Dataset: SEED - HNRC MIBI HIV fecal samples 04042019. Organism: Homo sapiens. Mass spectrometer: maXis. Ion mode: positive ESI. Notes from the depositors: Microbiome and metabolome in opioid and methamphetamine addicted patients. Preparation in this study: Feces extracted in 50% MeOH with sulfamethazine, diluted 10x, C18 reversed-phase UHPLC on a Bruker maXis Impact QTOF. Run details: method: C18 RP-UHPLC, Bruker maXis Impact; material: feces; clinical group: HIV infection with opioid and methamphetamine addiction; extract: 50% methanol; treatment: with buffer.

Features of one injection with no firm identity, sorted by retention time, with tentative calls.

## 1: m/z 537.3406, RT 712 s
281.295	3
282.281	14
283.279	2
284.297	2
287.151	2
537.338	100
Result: Ion formula probably C28H50NaO8+. This ion alone may not settle the call.

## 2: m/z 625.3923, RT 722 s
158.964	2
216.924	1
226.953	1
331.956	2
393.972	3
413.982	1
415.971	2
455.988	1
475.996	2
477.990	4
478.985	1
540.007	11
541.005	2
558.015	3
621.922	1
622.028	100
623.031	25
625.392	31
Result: Ion formula C32H58NaO10+; adduct and structure open. This ion alone may not settle the call. Much of the strong signal is not assigned to this ion.

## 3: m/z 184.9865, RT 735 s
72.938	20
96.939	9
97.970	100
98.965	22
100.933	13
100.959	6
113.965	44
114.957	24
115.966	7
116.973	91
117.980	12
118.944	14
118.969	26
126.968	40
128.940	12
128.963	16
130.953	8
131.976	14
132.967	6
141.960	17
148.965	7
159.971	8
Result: Reads as inorganic or metal-containing ion. Estimated probability 0.80.

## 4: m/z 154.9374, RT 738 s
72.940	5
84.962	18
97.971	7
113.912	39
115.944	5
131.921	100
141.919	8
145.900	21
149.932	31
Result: Reads as inorganic or metal-containing ion. Estimated probability 0.80.

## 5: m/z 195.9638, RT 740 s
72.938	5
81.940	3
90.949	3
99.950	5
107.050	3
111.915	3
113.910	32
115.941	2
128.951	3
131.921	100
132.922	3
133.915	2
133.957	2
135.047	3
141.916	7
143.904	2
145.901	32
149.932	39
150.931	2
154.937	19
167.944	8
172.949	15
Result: Reads as inorganic or metal-containing ion. Estimated probability 0.80.

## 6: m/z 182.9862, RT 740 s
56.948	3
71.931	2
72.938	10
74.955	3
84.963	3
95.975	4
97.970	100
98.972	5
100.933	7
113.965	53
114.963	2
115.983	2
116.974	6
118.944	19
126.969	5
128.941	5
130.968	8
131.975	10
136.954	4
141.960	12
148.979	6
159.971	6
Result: Reads as inorganic or metal-containing ion. Estimated probability 0.80.
